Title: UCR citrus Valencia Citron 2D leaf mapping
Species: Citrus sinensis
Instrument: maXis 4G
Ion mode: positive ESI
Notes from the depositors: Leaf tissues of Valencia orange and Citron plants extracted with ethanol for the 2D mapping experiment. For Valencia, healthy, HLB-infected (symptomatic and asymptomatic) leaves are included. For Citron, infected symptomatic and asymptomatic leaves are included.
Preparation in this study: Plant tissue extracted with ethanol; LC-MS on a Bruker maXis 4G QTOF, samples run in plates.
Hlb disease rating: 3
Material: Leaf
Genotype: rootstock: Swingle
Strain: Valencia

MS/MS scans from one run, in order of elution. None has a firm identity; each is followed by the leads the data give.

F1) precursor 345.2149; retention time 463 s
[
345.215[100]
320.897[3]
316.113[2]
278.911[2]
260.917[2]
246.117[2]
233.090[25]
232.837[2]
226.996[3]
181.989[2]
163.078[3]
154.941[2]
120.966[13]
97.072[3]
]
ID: Likely Bis(2-ethylhexyl) phosphate, CCCCC(CC)COP(=O)(O)OCC(CC)CCCC (C16H35O4P, [M+Na]+). This scan alone may not settle the call.
Peak formulas, by exact mass: 233.090 C8H19NaO4P+; 345.215 C16H35NaO4P+ (precursor)
Possible structures for C16H35O4P [M+Na]+ (probability): Bis(2-ethylhexyl) phosphate, CCCCC(CC)COP(=O)(O)OCC(CC)CCCC: 0.84; something else: 0.16

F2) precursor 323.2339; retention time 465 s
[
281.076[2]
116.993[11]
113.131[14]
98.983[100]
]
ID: [M+H]+ of C16H35O4P; best candidate, uncertain: Bis(2-ethylhexyl) phosphate, CCCCC(CC)COP(=O)(O)OCC(CC)CCCC.
Peak formulas, by exact mass: 98.983 H4O4P+; 113.131 C8H17+
Possible structures for C16H35O4P [M+H]+ (probability): Bis(2-ethylhexyl) phosphate, CCCCC(CC)COP(=O)(O)OCC(CC)CCCC: 0.62; something else: 0.38

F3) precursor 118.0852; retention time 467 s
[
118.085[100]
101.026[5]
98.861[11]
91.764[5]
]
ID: Best ion formula, uncertain: C5H12NO2+. This scan alone may not settle the call.

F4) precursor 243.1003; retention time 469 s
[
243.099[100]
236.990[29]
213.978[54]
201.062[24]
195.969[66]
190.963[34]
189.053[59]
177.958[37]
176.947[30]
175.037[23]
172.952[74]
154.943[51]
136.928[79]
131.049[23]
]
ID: Ion formula C15H15O3+; adduct and structure open. This scan alone may not settle the call. Much of the strong signal is not assigned to this ion.

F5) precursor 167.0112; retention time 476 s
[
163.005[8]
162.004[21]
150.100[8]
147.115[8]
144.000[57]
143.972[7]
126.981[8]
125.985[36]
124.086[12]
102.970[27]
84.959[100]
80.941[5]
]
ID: Reads as inorganic or metal-containing ion.

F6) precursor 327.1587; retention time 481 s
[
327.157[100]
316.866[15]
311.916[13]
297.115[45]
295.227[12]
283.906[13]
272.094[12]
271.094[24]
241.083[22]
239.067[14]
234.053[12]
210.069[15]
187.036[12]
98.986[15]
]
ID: Best ion formula, uncertain: C20H23O4+. Much of the strong signal is not assigned to this ion.

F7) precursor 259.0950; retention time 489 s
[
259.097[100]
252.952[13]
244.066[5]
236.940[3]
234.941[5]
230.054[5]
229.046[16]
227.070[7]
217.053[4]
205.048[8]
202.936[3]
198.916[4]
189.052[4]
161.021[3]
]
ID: Ion formula C15H15O4+; adduct and structure open. This scan alone may not settle the call.

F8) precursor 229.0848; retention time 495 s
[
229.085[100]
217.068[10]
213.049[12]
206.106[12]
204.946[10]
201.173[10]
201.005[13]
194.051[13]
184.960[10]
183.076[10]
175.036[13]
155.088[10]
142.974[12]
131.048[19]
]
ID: Ion formula C14H13O3+; adduct and structure open. This scan alone may not settle the call.

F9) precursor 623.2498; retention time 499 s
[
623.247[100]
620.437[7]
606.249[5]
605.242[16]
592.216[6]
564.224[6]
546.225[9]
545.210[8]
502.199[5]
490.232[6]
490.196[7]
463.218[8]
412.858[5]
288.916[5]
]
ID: Best ion formula, uncertain: C35H35N4O7+.
Peak formulas, by exact mass: 490.196 C27H28N3O6+; 545.210 C34H29N2O5+; 605.242 C35H33N4O6+; 623.247 C35H35N4O7+ (precursor)

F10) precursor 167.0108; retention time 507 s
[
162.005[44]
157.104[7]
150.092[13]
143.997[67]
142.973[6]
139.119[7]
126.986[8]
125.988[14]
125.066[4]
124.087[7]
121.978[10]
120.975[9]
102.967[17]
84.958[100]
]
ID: Reads as inorganic or metal-containing ion.

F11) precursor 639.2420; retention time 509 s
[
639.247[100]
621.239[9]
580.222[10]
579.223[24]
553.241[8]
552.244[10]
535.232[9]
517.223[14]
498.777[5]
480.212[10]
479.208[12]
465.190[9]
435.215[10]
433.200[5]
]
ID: C35H35N4O8+; most likely C35H34N4O8 as [M+H]+. No structure assigned. This scan alone may not settle the call.
Peak formulas, by exact mass: 480.212 C26H30N3O6+; 552.244 C33H34N3O5+; 553.241 C32H33N4O5+; 579.223 C33H31N4O6+; 621.239 C35H33N4O7+; 639.247 C35H35N4O8+ (precursor)

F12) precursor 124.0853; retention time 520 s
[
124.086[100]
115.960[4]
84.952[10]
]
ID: Reads as inorganic or metal-containing ion. This scan alone may not settle the call.

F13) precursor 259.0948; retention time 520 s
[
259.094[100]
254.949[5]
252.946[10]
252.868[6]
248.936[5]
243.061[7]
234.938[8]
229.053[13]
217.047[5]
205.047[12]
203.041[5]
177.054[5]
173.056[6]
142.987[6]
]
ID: Ion formula C15H15O4+; adduct and structure open. This scan alone may not settle the call.

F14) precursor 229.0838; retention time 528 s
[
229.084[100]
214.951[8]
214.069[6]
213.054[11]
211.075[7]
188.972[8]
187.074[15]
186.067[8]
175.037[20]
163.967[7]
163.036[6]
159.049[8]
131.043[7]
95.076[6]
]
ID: Ion formula C14H13O3+; adduct and structure open. This scan alone may not settle the call.

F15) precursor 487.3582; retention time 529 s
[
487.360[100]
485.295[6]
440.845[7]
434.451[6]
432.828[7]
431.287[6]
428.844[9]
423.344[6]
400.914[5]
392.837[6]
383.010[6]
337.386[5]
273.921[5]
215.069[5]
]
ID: Best ion formula, uncertain: C25H52NaO7+. Another ion of the same compound would help confirm this.
